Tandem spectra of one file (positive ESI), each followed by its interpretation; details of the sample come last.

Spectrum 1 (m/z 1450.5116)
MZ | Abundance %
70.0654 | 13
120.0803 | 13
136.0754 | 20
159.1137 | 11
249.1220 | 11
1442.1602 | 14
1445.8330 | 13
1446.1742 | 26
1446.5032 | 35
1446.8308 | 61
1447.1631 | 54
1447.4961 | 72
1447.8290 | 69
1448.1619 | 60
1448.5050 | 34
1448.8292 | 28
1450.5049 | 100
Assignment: By mass alone: 120.0803 C8H10N+, 70.0654 C4H8N+. Often a marker: 120.0803 (phenylalanine immonium), 70.0654 (proline immonium); isomers are possible. Elutes at 7.2 min.

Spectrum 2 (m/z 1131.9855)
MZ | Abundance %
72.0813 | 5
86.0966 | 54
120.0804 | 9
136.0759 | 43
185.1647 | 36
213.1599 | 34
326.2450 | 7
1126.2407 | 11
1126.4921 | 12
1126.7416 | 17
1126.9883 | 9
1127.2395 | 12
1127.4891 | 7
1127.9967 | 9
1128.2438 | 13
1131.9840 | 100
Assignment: By mass alone: 136.0759 C8H10NO+, 120.0804 C8H10N+, 86.0966 C5H12N+, 72.0813 C4H10N+. Often a marker: 136.0759 (tyrosine immonium), 120.0804 (phenylalanine immonium), 86.0966 (leucine or isoleucine immonium); isomers are possible. Elutes at 8.2 min.

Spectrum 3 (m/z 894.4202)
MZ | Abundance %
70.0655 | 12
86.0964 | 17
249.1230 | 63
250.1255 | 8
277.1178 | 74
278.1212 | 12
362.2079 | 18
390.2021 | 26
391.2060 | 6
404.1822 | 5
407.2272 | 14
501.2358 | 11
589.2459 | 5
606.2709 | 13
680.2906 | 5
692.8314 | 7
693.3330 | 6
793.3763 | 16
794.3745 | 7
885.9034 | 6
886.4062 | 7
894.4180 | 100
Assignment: By mass alone: 86.0964 C5H12N+, 70.0655 C4H8N+. Often a marker: 86.0964 (leucine or isoleucine immonium), 70.0655 (proline immonium); isomers are possible. Elutes at 8.7 min.

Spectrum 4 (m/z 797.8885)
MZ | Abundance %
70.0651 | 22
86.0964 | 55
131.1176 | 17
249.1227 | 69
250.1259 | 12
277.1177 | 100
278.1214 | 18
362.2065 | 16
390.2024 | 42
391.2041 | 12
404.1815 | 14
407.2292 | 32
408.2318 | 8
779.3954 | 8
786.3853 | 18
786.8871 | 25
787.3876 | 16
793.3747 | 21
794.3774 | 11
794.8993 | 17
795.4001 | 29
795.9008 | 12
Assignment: By mass alone: 86.0964 C5H12N+, 70.0651 C4H8N+. Often a marker: 86.0964 (leucine or isoleucine immonium), 70.0651 (proline immonium); isomers are possible. Elutes at 9.6 min.

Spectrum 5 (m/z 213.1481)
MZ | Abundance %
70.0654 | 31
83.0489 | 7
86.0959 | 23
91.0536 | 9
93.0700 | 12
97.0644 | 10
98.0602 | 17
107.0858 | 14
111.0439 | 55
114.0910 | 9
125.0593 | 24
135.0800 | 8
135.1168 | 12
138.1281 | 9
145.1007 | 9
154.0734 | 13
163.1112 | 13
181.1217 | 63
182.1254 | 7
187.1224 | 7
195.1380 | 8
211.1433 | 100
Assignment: Losses from the precursor: CH4O to 181.1217. By mass alone: 138.1281 C9H16N+, 135.1168 C10H15+, 107.0858 C8H11+, 93.0700 C7H9+. Elutes at 10.9 min.

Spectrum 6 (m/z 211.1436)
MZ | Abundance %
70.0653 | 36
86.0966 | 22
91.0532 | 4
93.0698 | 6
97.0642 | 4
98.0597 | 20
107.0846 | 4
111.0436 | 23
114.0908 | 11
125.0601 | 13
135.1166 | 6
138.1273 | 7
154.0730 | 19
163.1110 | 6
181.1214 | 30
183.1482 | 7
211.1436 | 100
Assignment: [M+H]+ of C11H18N2O2; probably Cyclo(proline-leucine), CC(C)CC1NC(=O)C2CCCN2C1=O or a near isomer. Likely class: Carboxylic acids and derivatives. (p = 0.74). Elutes at 11.0 min.
Assigned peaks: 70.0653 C4H8N+; 86.0966 C5H12N+; 93.0698 C7H9+; 97.0642 C6H9O+; 98.0597 C5H8NO+; 107.0846 C8H11+; 111.0436 C6H7O2+; 114.0908 C6H12NO+ loss of C5H7NO; 125.0601 C7H9O2+ loss of C4H10N2; 135.1166 C10H15+ loss of CH4N2O2; 138.1273 C9H16N+ loss of C2H3NO2; 154.0730 C7H10N2O2+•; 183.1482 C10H19N2O+ loss of CO; 211.1436 C11H19N2O2+ (precursor)
Candidates for C11H18N2O2 [M+H]+, with the chance of each: Cyclo(proline-leucine), CC(C)CC1NC(=O)C2CCCN2C1=O 0.74; other 0.26

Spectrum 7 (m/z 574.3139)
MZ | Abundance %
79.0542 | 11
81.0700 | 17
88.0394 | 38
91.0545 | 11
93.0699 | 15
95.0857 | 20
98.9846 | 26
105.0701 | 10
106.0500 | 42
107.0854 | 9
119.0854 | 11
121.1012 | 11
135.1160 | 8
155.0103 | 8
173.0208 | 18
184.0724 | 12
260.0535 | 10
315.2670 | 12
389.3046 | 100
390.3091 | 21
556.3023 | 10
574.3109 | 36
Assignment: A weak lead: LPS 22:4, C28H48NO9P, [M+H]+. (p = 0.66). Elutes at 12.9 min.
Assigned peaks: 79.0542 C6H7+; 81.0700 C6H9+; 88.0394 C3H6NO2+; 91.0545 C7H7+; 93.0699 C7H9+; 95.0857 C7H11+; 98.9846 H4O4P+; 105.0701 C8H9+; 106.0500 C3H8NO3+; 107.0854 C8H11+; 119.0854 C9H11+; 121.1012 C9H13+; 135.1160 C10H15+; 155.0103 C3H8O5P+; 173.0208 C3H10O6P+; 260.0535 C6H15NO8P+; 315.2670 C22H35O+; 389.3046 C25H41O3+; 556.3023 C28H47NO8P+ loss of H2O; 574.3109 C28H49NO9P+ (precursor)

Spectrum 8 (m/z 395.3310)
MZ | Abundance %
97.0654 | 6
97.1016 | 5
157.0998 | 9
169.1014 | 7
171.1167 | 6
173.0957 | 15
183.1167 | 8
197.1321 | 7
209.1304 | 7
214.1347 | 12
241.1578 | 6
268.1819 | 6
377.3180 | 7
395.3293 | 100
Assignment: C28H43O+; most likely C28H42O as [M+H]+. No structure assigned. Likely class: Steroids and steroid derivatives. (p = 0.78). Elutes at 20.5 min.
Assigned peaks: 97.0654 C6H9O+; 97.1016 C7H13+; 169.1014 C13H13+; 171.1167 C13H15+; 173.0957 C12H13O+; 183.1167 C14H15+; 197.1321 C15H17+; 214.1347 C15H18O+•; 241.1578 C17H21O+; 268.1819 C19H24O+•; 395.3293 C28H43O+ (precursor)
Candidates for C28H42O [M+H]+, with the chance of each: CC(C)C(C)CCC(C)C1CCC2=C3C=CC4=CC(=O)CCC4(C)C3CCC21C 0.29; Cc1c2c(cc3c1CCC1(C)C3CCC1C(C)CCC(C)C(C)C)CCC(=O)C2 0.20; Cc1c2c(cc3c1CCC1(C)C3C(=O)CC1C(C)CCC(C)C(C)C)CCCC2 0.03; other 0.48

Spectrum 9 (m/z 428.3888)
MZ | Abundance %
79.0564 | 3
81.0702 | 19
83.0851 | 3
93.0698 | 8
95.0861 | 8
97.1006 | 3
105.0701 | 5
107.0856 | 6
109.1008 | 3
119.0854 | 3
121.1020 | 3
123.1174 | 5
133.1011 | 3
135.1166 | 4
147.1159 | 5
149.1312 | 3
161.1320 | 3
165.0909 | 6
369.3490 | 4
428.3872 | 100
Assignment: Tentative composition C29H50NO+. A better scan would help confirm this. (p = 0.86). Elutes at 21.8 min.
Assigned peaks: 81.0702 C6H9+; 83.0851 C6H11+; 93.0698 C7H9+; 95.0861 C7H11+; 97.1006 C7H13+; 105.0701 C8H9+; 107.0856 C8H11+; 109.1008 C8H13+; 119.0854 C9H11+; 121.1020 C9H13+; 123.1174 C9H15+; 133.1011 C10H13+; 135.1166 C10H15+; 147.1159 C11H15+; 161.1320 C12H17+; 428.3872 C29H50NO+ (precursor)

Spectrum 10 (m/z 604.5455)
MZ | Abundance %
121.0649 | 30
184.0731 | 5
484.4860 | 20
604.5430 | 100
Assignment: Tentative composition C42H70NO+. (p = 0.61). Elutes at 22.5 min.
Assigned peaks: 121.0649 C8H9O+; 484.4860 C34H62N+; 604.5430 C42H70NO+ (precursor)

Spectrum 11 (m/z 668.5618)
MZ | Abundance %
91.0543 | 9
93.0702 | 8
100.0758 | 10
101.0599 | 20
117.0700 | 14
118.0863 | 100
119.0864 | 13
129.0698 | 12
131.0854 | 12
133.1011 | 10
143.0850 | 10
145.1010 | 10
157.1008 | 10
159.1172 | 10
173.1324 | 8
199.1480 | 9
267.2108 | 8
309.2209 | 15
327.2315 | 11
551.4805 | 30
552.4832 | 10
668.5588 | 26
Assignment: Tentative formulas, best first: C43H74NO4+ 0.70. Assuming C43H74NO4+: fragments: 551.4805 C38H63O2+, 327.2315 C22H31O2+, 309.2209 C22H29O+, 267.2108 C20H27+, 199.1480 C15H19+, 173.1324 C13H17+, 159.1172 C12H15+, 157.1008 C12H13+, 145.1010 C11H13+, 143.0850 C11H11+, 133.1011 C10H13+, 131.0854 C10H11+, 129.0698 C10H9+, 119.0864 C9H11+, 117.0700 C9H9+, 101.0599 C5H9O2+, 93.0702 C7H9+, 91.0543 C7H7+. Elutes at 23.4 min.

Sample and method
Organism or sample type: Orbicella faveolata
Acquired on: impact II
Study design: Extracts of the stony coral Orbicella faveolata collected in the field at several reef sites and seasons, comparing corals healthy or affected by stony coral tissue loss disease (SCTLD). Some diseased corals were treated with amoxicillin, epoxy or both. The study explores metabolome differences linked to disease state and treatment.
Preparation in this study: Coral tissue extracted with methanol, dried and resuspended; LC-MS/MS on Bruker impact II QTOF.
Material: coral tissue extract
Health: healthy (SCTLD absent)
Setting: Looe
Time: Winter
Data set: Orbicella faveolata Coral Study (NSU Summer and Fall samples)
